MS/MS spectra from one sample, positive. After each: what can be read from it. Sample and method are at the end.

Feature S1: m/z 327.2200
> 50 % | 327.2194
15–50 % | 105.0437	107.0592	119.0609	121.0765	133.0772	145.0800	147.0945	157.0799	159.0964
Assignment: Small ions: 119.0609 C7H7N2+. No formula scored well. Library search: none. RT = 5.4 min

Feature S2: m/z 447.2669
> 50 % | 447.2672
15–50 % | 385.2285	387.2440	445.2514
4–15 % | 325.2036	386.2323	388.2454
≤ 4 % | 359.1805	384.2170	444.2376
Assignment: Losses from the precursor: C2H4O2 to 387.2440. No formula scored well. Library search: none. RT = 5.4 min

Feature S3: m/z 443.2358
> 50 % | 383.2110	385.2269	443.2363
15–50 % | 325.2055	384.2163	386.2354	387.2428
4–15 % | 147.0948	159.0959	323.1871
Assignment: No formula scored well. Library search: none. RT = 5.5 min

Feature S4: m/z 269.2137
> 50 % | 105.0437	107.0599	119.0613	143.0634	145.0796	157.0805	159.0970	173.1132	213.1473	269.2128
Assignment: No formula scored well. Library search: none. RT = 5.6 min

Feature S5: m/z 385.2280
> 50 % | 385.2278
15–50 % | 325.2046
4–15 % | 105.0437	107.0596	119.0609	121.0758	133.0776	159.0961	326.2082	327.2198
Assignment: Small ions: 119.0609 C7H7N2+. No formula scored well. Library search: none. RT = 5.6 min

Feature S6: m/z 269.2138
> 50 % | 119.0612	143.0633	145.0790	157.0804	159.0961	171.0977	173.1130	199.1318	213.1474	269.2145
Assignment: No formula scored well. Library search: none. RT = 5.7 min

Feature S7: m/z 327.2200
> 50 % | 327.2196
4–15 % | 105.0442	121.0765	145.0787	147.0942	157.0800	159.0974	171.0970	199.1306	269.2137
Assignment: Small ions: 105.0442 C6H5N2+. No formula scored well. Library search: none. RT = 6.1 min

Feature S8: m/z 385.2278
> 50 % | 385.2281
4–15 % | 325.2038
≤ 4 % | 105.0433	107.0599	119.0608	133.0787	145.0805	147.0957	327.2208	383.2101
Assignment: Small ions: 119.0608 C7H7N2+, 107.0599 C6H7N2+. No formula scored well. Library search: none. RT = 6.0 min

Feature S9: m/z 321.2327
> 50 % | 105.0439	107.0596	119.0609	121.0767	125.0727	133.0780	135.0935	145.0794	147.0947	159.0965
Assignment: Small ions: 119.0609 C7H7N2+. No formula scored well. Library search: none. RT = 5.9 min

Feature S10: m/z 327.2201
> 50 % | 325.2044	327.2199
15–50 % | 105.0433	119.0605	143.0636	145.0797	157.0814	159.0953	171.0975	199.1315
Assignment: Small ions: 119.0605 C7H7N2+. No formula scored well. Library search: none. RT = 5.8 min

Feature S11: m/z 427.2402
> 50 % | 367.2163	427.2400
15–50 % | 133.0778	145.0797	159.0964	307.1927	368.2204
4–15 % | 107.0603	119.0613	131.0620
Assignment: Small ions: 107.0603 C6H7N2+. No formula scored well. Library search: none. RT = 5.8 min

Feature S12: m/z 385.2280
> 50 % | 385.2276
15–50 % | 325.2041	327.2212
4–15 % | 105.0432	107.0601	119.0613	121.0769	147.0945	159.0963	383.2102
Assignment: Small ions: 107.0601 C6H7N2+. No formula scored well. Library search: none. RT = 5.7 min

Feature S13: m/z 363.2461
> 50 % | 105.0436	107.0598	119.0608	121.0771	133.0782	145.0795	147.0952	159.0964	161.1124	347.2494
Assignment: Small ions: 119.0608 C7H7N2+, 107.0598 C6H7N2+. No formula scored well. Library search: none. RT = 5.6 min

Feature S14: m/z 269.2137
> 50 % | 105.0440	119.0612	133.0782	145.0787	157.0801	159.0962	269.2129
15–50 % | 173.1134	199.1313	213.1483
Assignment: No formula scored well. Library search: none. RT = 5.9 min

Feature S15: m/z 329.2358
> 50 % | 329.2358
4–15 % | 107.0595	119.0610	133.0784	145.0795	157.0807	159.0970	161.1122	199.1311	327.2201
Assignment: No formula scored well. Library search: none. RT = 5.7 min

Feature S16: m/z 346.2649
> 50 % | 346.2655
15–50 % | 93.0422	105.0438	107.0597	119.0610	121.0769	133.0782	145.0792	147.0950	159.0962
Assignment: No formula scored well. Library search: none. RT = 6.2 min

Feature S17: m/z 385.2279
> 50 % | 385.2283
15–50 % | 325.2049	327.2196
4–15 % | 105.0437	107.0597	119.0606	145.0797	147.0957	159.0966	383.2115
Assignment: Losses from the precursor: C2H4O2 to 325.2049. Small ions: 119.0606 C7H7N2+. No formula scored well. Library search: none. RT = 5.8 min

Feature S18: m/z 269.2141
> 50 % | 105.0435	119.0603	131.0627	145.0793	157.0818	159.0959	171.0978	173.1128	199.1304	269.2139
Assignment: No formula scored well. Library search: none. RT = 6.1 min

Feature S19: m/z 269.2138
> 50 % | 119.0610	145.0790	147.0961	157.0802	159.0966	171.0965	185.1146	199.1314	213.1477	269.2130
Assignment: No formula scored well. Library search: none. RT = 5.5 min

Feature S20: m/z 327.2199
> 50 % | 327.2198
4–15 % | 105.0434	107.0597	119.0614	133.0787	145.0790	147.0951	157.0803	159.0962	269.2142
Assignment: No formula scored well. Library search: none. RT = 5.9 min

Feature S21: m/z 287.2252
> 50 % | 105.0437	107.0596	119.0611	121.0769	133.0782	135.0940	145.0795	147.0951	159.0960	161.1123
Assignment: No formula scored well. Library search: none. RT = 6.0 min

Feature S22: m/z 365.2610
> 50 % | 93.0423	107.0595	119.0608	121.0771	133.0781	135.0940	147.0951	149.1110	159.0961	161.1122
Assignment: Small ions: 119.0608 C7H7N2+. No formula scored well. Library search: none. RT = 5.8 min

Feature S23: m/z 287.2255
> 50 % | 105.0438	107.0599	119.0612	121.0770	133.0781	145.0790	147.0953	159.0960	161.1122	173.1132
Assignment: No formula scored well. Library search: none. RT = 6.1 min

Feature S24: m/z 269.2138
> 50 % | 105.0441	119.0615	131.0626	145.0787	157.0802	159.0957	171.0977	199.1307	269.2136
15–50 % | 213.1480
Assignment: No formula scored well. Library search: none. RT = 5.4 min

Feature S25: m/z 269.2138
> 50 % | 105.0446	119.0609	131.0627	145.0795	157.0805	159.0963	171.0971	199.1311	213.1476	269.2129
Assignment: No formula scored well. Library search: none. RT = 5.5 min

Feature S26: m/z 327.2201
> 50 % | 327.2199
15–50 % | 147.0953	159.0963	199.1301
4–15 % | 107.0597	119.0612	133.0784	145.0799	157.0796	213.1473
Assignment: No formula scored well. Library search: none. RT = 5.8 min

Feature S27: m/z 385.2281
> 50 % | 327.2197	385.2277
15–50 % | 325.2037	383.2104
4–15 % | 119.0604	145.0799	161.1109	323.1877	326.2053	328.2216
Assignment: Small ions: 119.0604 C7H7N2+. No formula scored well. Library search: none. RT = 5.8 min

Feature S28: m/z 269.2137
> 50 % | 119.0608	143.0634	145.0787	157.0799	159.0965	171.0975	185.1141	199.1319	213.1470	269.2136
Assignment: No formula scored well. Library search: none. RT = 5.4 min

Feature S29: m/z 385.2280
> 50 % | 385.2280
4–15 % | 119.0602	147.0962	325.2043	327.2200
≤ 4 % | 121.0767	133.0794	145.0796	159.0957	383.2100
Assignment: Small ions: 119.0602 C7H7N2+. No formula scored well. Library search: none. RT = 6.1 min

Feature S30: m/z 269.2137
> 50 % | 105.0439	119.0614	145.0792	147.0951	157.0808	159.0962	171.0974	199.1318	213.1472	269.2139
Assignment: No formula scored well. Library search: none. RT = 5.7 min

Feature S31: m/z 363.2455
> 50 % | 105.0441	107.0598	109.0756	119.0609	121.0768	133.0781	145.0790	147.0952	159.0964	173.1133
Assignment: Small ions: 119.0609 C7H7N2+, 109.0756 C6H9N2+, 107.0598 C6H7N2+. No formula scored well. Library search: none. RT = 6.1 min

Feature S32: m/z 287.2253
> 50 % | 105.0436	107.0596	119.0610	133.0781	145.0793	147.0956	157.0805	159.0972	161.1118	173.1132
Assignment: No formula scored well. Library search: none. RT = 6.1 min

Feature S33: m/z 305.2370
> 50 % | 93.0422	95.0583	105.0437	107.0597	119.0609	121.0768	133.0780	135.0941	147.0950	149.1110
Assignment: No formula scored well. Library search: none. RT = 6.1 min

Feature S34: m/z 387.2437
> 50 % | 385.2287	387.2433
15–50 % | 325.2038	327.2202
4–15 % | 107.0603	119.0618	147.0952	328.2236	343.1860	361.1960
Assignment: Small ions: 107.0603 C6H7N2+. No formula scored well. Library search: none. RT = 5.8 min

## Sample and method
Species: Sarcophyton glaucum
Acquired on: maXis
Preparation in this study: Dried coral extracted with dichloromethane-methanol (1:1); reverse phase C18 LC, ESI positive, maXis QTOF; technical replicates and duplicate injections; internal standard added.
Latitude and longitude as deposited: 7.34 N, 134.43 E
Extract: dichloromethane-methanol (1:1)
Setting: Pinchers
Material: soft coral crude extract
Strain: S. glaucum clade D
Method: C18 reverse phase, ESI positive, maXis
Dataset: Sarcophyton coral samples from Palau
Repository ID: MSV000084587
